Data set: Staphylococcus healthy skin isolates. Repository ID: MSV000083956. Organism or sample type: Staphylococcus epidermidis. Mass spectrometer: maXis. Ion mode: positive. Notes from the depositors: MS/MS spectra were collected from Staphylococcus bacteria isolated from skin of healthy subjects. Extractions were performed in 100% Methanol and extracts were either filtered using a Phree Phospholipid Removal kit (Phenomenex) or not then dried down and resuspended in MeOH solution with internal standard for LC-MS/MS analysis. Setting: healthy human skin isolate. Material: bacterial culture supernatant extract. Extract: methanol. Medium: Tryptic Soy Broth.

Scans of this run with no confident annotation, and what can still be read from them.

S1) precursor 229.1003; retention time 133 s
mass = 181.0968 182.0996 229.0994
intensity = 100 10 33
Tentatively cyclo(methionylpropyl), CSCCC1NC(=O)C2CCCN2C1=O or a related isomer (C10H16N2O2S, [M+H]+). Estimated probability 0.58.
Fragment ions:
- 181.0968 C9H13N2O2+ (loss of CH4S)
- 229.0994 precursor
Possible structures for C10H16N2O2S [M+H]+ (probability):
- 0.58 cyclo(methionylpropyl), CSCCC1NC(=O)C2CCCN2C1=O
- 0.42 none of these

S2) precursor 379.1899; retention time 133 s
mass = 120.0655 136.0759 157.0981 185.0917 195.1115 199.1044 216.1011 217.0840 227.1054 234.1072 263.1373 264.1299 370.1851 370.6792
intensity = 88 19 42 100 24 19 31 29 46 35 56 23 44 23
Tentative composition C16H28N4NaO5+. Another ion of the same compound would help confirm this. Estimated probability 0.65.
Fragment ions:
- 120.0655 C4H10NO3+
- 136.0759 C8H10NO+
- 264.1299 C11H19N3NaO3+ (loss of C5H9NO2)

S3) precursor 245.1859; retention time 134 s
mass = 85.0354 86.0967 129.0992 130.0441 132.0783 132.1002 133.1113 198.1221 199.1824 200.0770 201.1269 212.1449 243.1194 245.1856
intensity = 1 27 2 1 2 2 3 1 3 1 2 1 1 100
Likely formula C12H24N2O3 ([M+H]+, ion C12H25N2O3+). Likely class: Carboxylic acids and derivatives. Estimated probability 0.89.
Fragment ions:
- 86.0967 C5H12N+ (loss of C7H13NO3)
- 132.1002 C6H14NO2+ (loss of C6H11NO)
- 199.1824 C11H23N2O+ (loss of CH2O2)
- 245.1856 precursor
Possible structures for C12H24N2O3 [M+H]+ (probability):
- 0.07 2-(2-aminohexanoylamino)-4-methylpentanoic acid, CCCCC(N)C(=O)NC(CC(C)C)C(=O)O
- 0.06 H-Leu-Ile-OH, CCC(C)C(NC(=O)C(N)CC(C)C)C(=O)O
- 0.06 Leucylleucine, CC(C)CC(N)C(=O)NC(CC(C)C)C(=O)O
- 0.81 none of these

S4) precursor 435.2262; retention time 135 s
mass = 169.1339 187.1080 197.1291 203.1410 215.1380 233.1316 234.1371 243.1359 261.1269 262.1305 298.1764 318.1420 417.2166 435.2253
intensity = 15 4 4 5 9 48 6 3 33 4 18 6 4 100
Tentative composition C18H35N4O6S+. Another ion of the same compound would help confirm this. Estimated probability 0.78.
Fragment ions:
- 169.1339 C9H17N2O+
- 187.1080 C8H15N2O3+
- 197.1291 C10H17N2O2+
- 215.1380 C10H19N2O3+
- 261.1269 C11H21N2O3S+ (loss of C7H14N2O3)
- 417.2166 C18H33N4O5S+ (loss of H2O)
- 435.2253 precursor

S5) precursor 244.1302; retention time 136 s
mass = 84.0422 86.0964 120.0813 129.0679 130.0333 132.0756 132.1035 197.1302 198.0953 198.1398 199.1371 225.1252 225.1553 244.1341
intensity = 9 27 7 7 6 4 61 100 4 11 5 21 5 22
The ion is C10H18N3O4+.

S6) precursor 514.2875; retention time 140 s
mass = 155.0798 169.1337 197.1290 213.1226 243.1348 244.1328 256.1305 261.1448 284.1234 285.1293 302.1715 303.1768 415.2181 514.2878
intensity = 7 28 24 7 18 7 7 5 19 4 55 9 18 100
Tentative composition C23H40N5O8+. Estimated probability 0.69.
Fragment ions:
- 169.1337 C9H17N2O+
- 197.1290 C10H17N2O2+
- 213.1226 C10H17N2O3+
- 244.1328 C15H18NO2+
- 261.1448 C11H21N2O5+
- 284.1234 C12H18N3O5+
- 415.2181 C18H31N4O7+ (loss of C5H9NO)
- 514.2878 precursor

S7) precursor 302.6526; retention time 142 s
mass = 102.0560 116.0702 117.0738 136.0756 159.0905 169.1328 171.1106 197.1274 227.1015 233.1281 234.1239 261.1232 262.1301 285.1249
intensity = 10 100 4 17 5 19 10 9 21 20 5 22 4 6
Low-mass fragments fit 102.0560 C4H8NO2+.

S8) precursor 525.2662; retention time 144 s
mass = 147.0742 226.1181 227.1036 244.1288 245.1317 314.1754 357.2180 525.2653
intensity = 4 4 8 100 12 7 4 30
Likely formula C23H36N6O8 ([M+H]+, ion C23H37N6O8+). Likely class: Polypeptides. Estimated probability 0.85.
Fragment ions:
- 244.1288 C10H18N3O4+
- 314.1754 C19H24NO3+
- 357.2180 C21H29N2O3+ (loss of C2H8N4O5)
- 525.2653 precursor
Possible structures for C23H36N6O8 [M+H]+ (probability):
- 0.06 CC(C)CC(NC(=O)CNC(=O)C1CCC(=O)N1)C(=O)N1CCCC1C(=O)NC(CCC(N)=O)C(=O)O (in silico)
- 0.04 CCC(C)C(NC(=O)CNC(=O)C1CCC(=O)N1)C(=O)N1CCCC1C(=O)NC(CCC(N)=O)C(=O)O (in silico)
- 0.90 none of these

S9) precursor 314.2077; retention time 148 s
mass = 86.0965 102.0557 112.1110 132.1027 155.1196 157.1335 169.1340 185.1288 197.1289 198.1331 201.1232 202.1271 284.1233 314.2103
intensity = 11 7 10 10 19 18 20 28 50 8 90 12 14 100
The ion is C15H28N3O4+. Likely class: Carboxylic acids and derivatives. This scan alone may not settle the call. Estimated probability 0.97.
Fragment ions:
- 86.0965 C5H12N+
- 102.0557 C4H8NO2+
- 112.1110 C7H14N+
- 132.1027 C6H14NO2+ (loss of C9H14N2O2)
- 157.1335 C8H17N2O+ (loss of C7H11NO3)
- 169.1340 C9H17N2O+ (loss of C6H11NO3)
- 185.1288 C9H17N2O2+ (loss of C6H11NO2)
- 197.1289 C10H17N2O2+ (loss of C5H11NO2)
- 201.1232 C9H17N2O3+ (loss of C6H11NO)
- 314.2103 precursor

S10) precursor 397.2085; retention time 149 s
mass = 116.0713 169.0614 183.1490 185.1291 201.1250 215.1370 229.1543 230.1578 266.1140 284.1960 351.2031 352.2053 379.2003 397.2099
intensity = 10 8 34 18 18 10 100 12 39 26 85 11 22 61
Likely formula C18H28N4O6 ([M+H]+, ion C18H29N4O6+). Estimated probability 0.86.
Fragment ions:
- 116.0713 C5H10NO2+
- 169.0614 C7H9N2O3+
- 183.1490 C10H19N2O+
- 185.1291 C9H17N2O2+
- 215.1370 C10H19N2O3+ (loss of C8H10N2O3)
- 229.1543 C11H21N2O3+ (loss of C7H8N2O3)
- 266.1140 C12H16N3O4+ (loss of C6H13NO2)
- 284.1960 C14H26N3O3+ (loss of C4H3NO3)
- 351.2031 C17H27N4O4+ (loss of CH2O2)
- 379.2003 C18H27N4O5+ (loss of H2O)
Possible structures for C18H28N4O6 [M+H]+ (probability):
- 0.06 CCC(C)C(NC(=O)C1CCCN1C(=O)CNC(=O)C1CCC(=O)N1)C(=O)O (in silico)
- 0.04 CC(C)CC(NC(=O)C1CCCN1C(=O)CNC(=O)C1CCC(=O)N1)C(=O)O (in silico)
- 0.90 none of these

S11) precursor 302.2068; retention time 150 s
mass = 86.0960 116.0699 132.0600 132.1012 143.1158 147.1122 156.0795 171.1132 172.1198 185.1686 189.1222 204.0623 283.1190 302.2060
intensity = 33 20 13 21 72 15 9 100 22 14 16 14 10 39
Tentative composition C14H28N3O4+. This scan alone may not settle the call. Estimated probability 0.77.
Fragment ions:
- 86.0960 C5H12N+
- 116.0699 C5H10NO2+ (loss of C9H18N2O2)
- 132.1012 C6H14NO2+ (loss of C8H14N2O2)
- 143.1158 C7H15N2O+ (loss of C7H13NO3)
- 147.1122 C6H15N2O2+ (loss of C8H13NO2)
- 156.0795 C11H10N+ (loss of C3H18N2O4)
- 171.1132 C8H15N2O2+ (loss of C6H13NO2)
- 189.1222 C8H17N2O3+ (loss of C6H11NO)
- 302.2060 precursor
Possible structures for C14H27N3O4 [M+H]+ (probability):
- 0.05 CC(C)CC(N)C(=O)NCC(=O)NC(CC(C)C)C(=O)O
- 0.04 Gly-Leu-Leu, CC(C)CC(NC(=O)C(CC(C)C)NC(=O)CN)C(=O)O
- 0.04 Gly-Leu-Ile, CCC(C)C(NC(=O)C(CC(C)C)NC(=O)CN)C(=O)O
- 0.03 Gly-Ile-Leu, CCC(C)C(NC(=O)CN)C(=O)NC(CC(C)C)C(=O)O
- 0.84 none of these

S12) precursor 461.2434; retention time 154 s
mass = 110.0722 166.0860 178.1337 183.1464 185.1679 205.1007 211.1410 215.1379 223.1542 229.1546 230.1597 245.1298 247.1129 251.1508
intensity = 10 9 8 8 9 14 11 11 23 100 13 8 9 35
Likely formula C20H36N4O6S ([M+H]+, ion C20H37N4O6S+). Likely class: Carboxylic acids and derivatives. This scan alone may not settle the call. Estimated probability 0.85.
Fragment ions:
- 110.0722 C5H8N3+
- 166.0860 C9H12NO2+
- 178.1337 C10H16N3+
- 211.1410 C6H19N4O4+
- 215.1379 C10H19N2O3+
- 229.1546 C11H21N2O3+
Possible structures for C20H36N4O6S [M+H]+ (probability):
- 0.09 CCC(C)C(NC(=O)C1CCCN1C(=O)C(CCSC)NC(=O)C(N)C(C)O)C(=O)O (in silico)
- 0.04 CSCCC(NC(=O)C(N)C(C)O)C(=O)N1CCCC1C(=O)NC(CC(C)C)C(=O)O (in silico)
- 0.87 none of these

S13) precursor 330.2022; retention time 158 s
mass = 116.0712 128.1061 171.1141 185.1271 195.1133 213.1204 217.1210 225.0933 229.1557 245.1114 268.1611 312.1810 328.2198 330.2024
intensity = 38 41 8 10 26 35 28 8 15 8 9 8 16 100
Tentative composition C15H28N3O5+. Estimated probability 0.77.
Fragment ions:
- 116.0712 C5H10NO2+
- 128.1061 C7H14NO+
- 171.1141 C8H15N2O2+ (loss of C7H13NO3)
- 185.1271 C9H17N2O2+ (loss of C6H11NO3)
- 195.1133 C10H15N2O2+ (loss of C5H13NO3)
- 217.1210 C14H17O2+ (loss of CH11N3O3)
- 229.1557 C11H21N2O3+ (loss of C4H7NO2)
- 245.1114 C10H17N2O5+ (loss of C5H11N)
- 330.2024 precursor

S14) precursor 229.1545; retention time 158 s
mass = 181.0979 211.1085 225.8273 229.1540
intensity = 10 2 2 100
Likely formula C11H20N2O3 ([M+H]+, ion C11H21N2O3+). Likely class: Carboxylic acids and derivatives. This scan alone may not settle the call. Estimated probability 0.87.
Fragment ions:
- 181.0979 C9H13N2O2+ (loss of C2H8O)
- 229.1540 precursor

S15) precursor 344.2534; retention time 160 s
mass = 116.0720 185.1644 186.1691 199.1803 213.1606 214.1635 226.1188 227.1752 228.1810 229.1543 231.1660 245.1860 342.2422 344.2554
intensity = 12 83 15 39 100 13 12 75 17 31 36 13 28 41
Likely formula C17H33N3O4 ([M+H]+, ion C17H34N3O4+). Likely class: Polypeptides. This scan alone may not settle the call. Estimated probability 0.93.
Fragment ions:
- 116.0720 C5H10NO2+
- 185.1644 C10H21N2O+ (loss of C7H13NO3)
- 199.1803 C11H23N2O+ (loss of C6H11NO3)
- 213.1606 C11H21N2O2+ (loss of C6H13NO2)
- 227.1752 C12H23N2O2+ (loss of C5H11NO2)
- 229.1543 C11H21N2O3+ (loss of C6H13NO)
- 245.1860 C12H25N2O3+ (loss of C5H9NO)
- 344.2554 precursor

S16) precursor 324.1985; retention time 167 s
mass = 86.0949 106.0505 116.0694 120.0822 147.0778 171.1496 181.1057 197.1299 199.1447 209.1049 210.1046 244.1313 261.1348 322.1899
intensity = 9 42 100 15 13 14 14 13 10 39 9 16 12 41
Low-mass fragments fit 116.0694 C5H10NO2+, 86.0949 C5H12N+.

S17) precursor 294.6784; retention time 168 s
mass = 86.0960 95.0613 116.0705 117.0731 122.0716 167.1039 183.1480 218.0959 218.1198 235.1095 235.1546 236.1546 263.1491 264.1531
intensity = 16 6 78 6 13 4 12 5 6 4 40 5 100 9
Low-mass fragments fit 86.0960 C5H12N+.

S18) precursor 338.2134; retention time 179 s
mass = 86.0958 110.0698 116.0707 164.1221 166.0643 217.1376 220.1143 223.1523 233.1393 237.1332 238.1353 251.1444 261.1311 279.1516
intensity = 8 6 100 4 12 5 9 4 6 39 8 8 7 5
Low-mass fragments fit 116.0707 C5H10NO2+, 86.0958 C5H12N+.

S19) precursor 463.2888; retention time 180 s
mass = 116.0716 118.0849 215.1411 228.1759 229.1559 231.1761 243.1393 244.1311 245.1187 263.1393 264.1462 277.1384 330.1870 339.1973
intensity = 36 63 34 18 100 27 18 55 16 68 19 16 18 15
Tentative composition C22H40N4NaO5+. Another ion of the same compound would help confirm this. Estimated probability 0.63.
Fragment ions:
- 116.0716 C5H10NO2+
- 118.0849 C5H12NO2+
- 228.1759 C16H22N+
- 231.1761 C16H23O+
- 243.1393 C16H19O2+
- 277.1384 C14H22NaO4+ (loss of C8H18N4O)
- 339.1973 C14H28N4NaO4+ (loss of C8H12O)

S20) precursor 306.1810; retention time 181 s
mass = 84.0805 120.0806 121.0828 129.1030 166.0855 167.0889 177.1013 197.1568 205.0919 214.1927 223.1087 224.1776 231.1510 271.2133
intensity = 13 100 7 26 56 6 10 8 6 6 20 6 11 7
Precursor loses C2H5NO2 to 231.1510. Low-mass fragments fit 84.0805 C5H10N+. Candidate ion formulas, none certain: C16H24N3O3+ (78% of fragment height).

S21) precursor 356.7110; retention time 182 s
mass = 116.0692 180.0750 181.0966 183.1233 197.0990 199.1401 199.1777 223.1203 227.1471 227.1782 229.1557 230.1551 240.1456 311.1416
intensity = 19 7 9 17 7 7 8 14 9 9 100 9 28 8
Low-mass fragments fit 116.0692 C5H10NO2+.

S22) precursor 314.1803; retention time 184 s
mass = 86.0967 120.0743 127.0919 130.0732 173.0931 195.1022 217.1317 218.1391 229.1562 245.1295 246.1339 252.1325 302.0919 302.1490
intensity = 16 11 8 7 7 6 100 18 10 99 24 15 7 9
Low-mass fragments fit 86.0967 C5H12N+.

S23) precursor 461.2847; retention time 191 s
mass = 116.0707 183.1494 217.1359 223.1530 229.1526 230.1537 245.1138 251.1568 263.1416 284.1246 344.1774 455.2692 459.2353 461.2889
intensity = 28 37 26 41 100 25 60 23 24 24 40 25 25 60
Low-mass fragments fit 116.0707 C5H10NO2+.

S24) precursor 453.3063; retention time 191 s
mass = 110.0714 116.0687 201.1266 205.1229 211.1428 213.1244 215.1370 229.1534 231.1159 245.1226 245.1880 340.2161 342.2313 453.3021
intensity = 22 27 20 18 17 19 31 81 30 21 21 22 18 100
Tentative composition C23H41N4O5+. This scan alone may not settle the call. Estimated probability 0.76.
Fragment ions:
- 110.0714 C5H8N3+
- 201.1266 C14H17O+
- 205.1229 C13H17O2+
- 211.1428 C11H19N2O2+
- 213.1244 C10H17N2O3+
- 215.1370 C10H19N2O3+
- 229.1534 C11H21N2O3+
- 231.1159 C18H15+
- 245.1226 C9H17N4O4+
- 453.3021 precursor

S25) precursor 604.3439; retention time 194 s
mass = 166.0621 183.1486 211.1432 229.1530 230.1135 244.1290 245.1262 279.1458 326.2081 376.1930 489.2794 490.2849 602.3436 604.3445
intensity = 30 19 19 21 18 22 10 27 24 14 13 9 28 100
Likely formula C29H45N7O7 ([M+H]+, ion C29H46N7O7+). This scan alone may not settle the call. Estimated probability 0.76.
Fragment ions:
- 183.1486 C10H19N2O+
- 211.1432 C11H19N2O2+
- 229.1530 C11H21N2O3+
- 604.3445 precursor

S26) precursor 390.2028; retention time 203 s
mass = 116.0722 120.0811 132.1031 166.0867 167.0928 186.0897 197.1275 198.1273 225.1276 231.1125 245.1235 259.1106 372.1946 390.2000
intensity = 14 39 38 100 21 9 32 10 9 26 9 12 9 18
Tentative composition C20H28N3O5+. Estimated probability 0.57.
Fragment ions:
- 116.0722 C5H10NO2+
- 120.0811 C8H10N+
- 132.1031 C6H14NO2+
- 166.0867 C9H12NO2+
- 186.0897 C12H12NO+
- 197.1275 C10H17N2O2+ (loss of C10H11NO3)
- 198.1273 C14H16N+ (loss of C6H12N2O5)
- 225.1276 C16H17O+ (loss of C4H11N3O4)
- 231.1125 C13H15N2O2+ (loss of C7H13NO3)
- 259.1106 C19H15O+ (loss of CH13N3O4)
- 372.1946 C20H26N3O4+ (loss of H2O)
- 390.2000 precursor

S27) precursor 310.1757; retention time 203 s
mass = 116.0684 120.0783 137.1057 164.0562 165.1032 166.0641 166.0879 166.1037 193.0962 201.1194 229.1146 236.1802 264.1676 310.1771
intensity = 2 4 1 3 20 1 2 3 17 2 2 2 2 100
Tentative composition C15H24N3O4+. Estimated probability 0.57.
Fragment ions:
- 137.1057 C8H13N2+ (loss of C7H11NO4)
- 165.1032 C9H13N2O+ (loss of C6H11NO3)
- 166.0641 C12H8N+ (loss of C3H16N2O4)
- 166.0879 C9H12NO2+ (loss of C6H12N2O2)
- 193.0962 C10H13N2O2+ (loss of C5H11NO2)
- 264.1676 C14H22N3O2+ (loss of CH2O2)
- 310.1771 precursor

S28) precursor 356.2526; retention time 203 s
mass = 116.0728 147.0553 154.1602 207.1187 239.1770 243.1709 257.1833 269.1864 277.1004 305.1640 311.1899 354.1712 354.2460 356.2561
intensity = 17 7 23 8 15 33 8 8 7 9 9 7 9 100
Tentative composition C18H34N3O4+. Likely class: Carboxylic acids and derivatives. This scan alone may not settle the call. Estimated probability 0.87.
Fragment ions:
- 147.0553 C8H7N2O+
- 154.1602 C10H20N+
- 239.1770 C13H23N2O2+ (loss of C5H11NO2)
- 243.1709 C12H23N2O3+ (loss of C6H11NO)
- 257.1833 C13H25N2O3+ (loss of C5H9NO)
- 269.1864 C14H25N2O3+ (loss of C4H9NO)
- 356.2561 precursor

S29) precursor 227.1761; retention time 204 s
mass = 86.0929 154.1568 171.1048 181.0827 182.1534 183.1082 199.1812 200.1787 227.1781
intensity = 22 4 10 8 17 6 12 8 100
Precursor loses CO to 199.1812, CH3NO to 182.1534.
